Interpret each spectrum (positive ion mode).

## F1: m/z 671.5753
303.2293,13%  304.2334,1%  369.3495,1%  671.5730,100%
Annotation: Tentatively the lipid CE 18:2 (C45H76O2, [M+Na]+).
Peak formulas, by exact mass: m/z 303.2293 C18H32NaO2+; m/z 671.5730 C45H76NaO2+ precursor

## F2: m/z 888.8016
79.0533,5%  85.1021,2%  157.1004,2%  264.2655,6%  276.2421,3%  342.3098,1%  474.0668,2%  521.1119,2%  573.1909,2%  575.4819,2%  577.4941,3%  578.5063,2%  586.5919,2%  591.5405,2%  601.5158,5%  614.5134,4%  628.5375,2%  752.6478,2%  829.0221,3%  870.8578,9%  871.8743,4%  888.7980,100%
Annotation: Best ion formula, uncertain: C56H106NO6+.

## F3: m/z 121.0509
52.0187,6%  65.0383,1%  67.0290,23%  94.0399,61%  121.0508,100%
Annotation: [M+H]+ of C5H4N4, probably Purine, c1ncc2nc[nH]c2n1.
Structure candidates for C5H4N4 [M+H]+, most likely first: Purine, c1ncc2nc[nH]c2n1: 85%; something else: 15%
Peak formulas, by exact mass: m/z 52.0187 C3H2N+ (C2H3N3 lost); m/z 67.0290 C3H3N2+ (C2H2N2 lost); m/z 94.0399 C4H4N3+ (HCN lost); m/z 121.0508 C5H5N4+ precursor

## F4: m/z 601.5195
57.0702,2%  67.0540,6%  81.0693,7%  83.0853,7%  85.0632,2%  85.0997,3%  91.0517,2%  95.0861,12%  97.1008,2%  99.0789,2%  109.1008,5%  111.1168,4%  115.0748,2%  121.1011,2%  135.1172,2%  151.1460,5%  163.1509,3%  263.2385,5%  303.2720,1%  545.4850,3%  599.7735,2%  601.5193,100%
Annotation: Best ion formula, uncertain: C39H69O4+.
Peak formulas, by exact mass: m/z 57.0702 C4H9+; m/z 67.0540 C5H7+; m/z 81.0693 C6H9+; m/z 83.0853 C6H11+; m/z 95.0861 C7H11+; m/z 97.1008 C7H13+; m/z 109.1008 C8H13+; m/z 111.1168 C8H15+; m/z 115.0748 C6H11O2+; m/z 121.1011 C9H13+; m/z 135.1172 C10H15+; m/z 601.5193 C39H69O4+ precursor

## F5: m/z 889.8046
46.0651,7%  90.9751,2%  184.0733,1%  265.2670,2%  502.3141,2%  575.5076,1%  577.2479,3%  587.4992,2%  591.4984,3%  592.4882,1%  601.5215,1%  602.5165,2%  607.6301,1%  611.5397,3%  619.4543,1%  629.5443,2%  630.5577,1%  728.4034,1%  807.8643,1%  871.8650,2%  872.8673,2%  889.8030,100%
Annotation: Best ion formula, uncertain: C56H106NO6+. What was isolated is the M+1 isotope of that ion.

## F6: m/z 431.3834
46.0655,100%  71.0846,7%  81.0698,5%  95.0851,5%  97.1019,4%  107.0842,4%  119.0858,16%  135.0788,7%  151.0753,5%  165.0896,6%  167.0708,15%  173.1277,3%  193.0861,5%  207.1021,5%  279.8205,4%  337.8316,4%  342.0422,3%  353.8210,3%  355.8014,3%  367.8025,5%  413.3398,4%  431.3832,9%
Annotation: Low-mass fragments fit 119.0858 C9H11+, 95.0851 C7H11+, 46.0655 C2H8N+. Tentative formulas, best first: C24H51N2O4+ (50% of fragment height).

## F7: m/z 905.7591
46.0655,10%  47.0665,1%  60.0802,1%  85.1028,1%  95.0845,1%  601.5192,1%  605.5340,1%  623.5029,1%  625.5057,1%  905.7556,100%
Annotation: Low-mass fragments fit 60.0802 C3H10N+, 46.0655 C2H8N+.

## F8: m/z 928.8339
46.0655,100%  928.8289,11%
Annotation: Best ion formula, uncertain: C59H110NO6+. Class: Glycerolipids.

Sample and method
Species: Homo sapiens
Instrument: 6545 Q-TOF LC/MS
Dose: 10 uL injection
Title: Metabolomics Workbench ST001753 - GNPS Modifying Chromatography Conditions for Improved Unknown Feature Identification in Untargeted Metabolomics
